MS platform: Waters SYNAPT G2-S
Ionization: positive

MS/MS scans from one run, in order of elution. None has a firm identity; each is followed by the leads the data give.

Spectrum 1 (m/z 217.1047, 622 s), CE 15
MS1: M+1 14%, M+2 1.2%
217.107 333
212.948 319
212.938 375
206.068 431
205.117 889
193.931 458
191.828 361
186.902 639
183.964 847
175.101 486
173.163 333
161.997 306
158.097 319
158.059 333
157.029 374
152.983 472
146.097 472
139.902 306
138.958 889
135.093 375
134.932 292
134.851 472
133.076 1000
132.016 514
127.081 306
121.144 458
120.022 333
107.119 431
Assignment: Not annotated.

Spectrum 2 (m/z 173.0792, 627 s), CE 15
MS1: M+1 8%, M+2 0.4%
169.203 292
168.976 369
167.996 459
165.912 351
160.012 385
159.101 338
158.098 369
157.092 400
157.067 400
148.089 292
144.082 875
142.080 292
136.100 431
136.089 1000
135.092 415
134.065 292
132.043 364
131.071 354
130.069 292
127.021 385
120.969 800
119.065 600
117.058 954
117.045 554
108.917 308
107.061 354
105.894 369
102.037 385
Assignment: No confident match or formula.

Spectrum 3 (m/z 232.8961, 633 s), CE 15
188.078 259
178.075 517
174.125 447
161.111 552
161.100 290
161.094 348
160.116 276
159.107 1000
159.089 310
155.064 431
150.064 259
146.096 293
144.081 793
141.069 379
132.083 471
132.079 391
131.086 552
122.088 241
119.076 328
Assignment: Not annotated. The spectrum may be mixed.

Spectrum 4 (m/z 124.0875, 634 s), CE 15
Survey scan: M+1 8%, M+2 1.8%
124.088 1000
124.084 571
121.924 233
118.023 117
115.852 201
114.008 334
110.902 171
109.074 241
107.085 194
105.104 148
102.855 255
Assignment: Ion formula C6H10N3+; adduct and structure open. A better scan would help confirm this. Much of the strong signal is not assigned to this ion.

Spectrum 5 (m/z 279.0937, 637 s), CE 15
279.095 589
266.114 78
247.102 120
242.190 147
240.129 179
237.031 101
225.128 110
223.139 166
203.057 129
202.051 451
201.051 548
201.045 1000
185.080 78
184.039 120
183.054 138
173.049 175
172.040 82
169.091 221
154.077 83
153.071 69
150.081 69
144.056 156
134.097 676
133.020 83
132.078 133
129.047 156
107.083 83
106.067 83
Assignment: Tentatively Triphenylphosphine oxide, O=P(c1ccccc1)(c1ccccc1)c1ccccc1 (C18H15OP, [M+H]+). Much of the strong signal is not assigned to this ion. The spectrum may be mixed.

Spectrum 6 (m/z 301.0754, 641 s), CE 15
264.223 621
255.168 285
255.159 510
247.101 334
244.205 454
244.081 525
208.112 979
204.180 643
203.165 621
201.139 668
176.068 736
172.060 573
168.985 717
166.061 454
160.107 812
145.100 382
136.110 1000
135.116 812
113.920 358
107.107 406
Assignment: Ion formula C18H15NaOP+; adduct and structure open. This ion alone may not settle the call. Much of the strong signal is not assigned to this ion. The spectrum may be mixed.

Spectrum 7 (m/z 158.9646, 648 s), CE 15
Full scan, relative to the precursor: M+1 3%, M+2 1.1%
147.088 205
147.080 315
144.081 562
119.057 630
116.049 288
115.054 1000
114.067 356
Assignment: Unknown.

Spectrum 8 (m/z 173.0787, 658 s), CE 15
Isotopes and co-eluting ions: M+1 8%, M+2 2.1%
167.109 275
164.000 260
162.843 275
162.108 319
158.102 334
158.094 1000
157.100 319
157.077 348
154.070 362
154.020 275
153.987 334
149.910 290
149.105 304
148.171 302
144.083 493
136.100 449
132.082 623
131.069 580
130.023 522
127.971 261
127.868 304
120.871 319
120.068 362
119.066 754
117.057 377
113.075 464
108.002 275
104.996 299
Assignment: Losses from the precursor: C2H2O to 131.069.

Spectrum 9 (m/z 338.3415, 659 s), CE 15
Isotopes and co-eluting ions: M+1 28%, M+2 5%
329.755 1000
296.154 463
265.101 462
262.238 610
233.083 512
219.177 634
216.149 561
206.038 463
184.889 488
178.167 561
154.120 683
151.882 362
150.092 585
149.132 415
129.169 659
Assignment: Tentative composition C22H44NO+. A better scan would help confirm this. Much of the strong signal is not assigned to this ion.

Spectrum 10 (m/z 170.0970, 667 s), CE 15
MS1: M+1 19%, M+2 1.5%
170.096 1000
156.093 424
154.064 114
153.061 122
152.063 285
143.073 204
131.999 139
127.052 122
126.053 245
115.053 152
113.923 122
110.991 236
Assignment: Tentative composition C12H12N+.

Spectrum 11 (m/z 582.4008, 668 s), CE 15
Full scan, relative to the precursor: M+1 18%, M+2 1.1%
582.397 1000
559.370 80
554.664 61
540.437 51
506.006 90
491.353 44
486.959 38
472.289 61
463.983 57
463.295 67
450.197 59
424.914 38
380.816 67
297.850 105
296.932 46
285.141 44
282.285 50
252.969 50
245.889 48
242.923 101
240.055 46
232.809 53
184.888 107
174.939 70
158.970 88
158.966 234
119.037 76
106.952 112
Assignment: Tentative composition C32H56NO8+. The call may need more than this one scan.

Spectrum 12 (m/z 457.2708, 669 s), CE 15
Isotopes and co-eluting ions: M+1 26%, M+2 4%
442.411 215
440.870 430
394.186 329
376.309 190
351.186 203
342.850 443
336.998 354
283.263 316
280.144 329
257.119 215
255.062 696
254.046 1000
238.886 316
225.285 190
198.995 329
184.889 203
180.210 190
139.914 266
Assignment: Tentative composition C26H42KO4+. This ion alone may not settle the call. Much of the strong signal is not assigned to this ion.

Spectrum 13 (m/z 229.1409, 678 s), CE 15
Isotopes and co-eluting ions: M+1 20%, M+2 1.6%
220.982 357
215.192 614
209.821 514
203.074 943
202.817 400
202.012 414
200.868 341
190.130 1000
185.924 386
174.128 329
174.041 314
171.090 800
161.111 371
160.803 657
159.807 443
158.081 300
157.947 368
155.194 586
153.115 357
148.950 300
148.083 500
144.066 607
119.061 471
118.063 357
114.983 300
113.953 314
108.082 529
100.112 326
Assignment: By mass alone: 100.112 C6H14N+.

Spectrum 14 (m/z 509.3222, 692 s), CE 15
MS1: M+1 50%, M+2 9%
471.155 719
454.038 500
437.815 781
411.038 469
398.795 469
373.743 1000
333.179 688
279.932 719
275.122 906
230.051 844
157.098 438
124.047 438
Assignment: Tentative composition C27H50KO6+. This ion alone may not settle the call. Much of the strong signal is not assigned to this ion.

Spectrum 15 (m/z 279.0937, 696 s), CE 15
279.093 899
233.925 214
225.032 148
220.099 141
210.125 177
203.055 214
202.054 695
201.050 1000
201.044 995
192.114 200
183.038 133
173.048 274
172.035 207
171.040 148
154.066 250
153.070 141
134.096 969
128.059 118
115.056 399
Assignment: Ion formula C18H16OP+; adduct and structure open. Much of the strong signal is not assigned to this ion.

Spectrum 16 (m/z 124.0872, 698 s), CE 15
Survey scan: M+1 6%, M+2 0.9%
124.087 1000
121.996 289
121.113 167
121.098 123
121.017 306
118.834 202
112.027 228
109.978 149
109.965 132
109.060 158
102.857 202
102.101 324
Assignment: Tentative composition C6H10N3+. A better scan would help confirm this. Much of the strong signal is not assigned to this ion.

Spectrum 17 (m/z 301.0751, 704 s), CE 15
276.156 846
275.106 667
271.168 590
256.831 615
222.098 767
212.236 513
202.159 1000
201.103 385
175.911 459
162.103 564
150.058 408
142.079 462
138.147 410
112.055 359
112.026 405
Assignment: Ion formula C18H15NaOP+; adduct and structure open. This ion alone may not settle the call. Much of the strong signal is not assigned to this ion. The spectrum may be mixed.

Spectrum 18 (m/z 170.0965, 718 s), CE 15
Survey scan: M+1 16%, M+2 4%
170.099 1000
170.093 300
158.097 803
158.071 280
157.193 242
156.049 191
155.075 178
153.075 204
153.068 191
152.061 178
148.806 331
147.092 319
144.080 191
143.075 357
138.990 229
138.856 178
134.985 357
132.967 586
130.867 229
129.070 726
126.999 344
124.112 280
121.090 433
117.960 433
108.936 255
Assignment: Tentative composition C12H12N+. Much of the strong signal is not assigned to this ion.

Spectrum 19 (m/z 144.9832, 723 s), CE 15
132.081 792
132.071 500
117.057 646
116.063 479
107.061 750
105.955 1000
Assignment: Tentative composition C5H2N2NaS+. Much of the strong signal is not assigned to this ion.
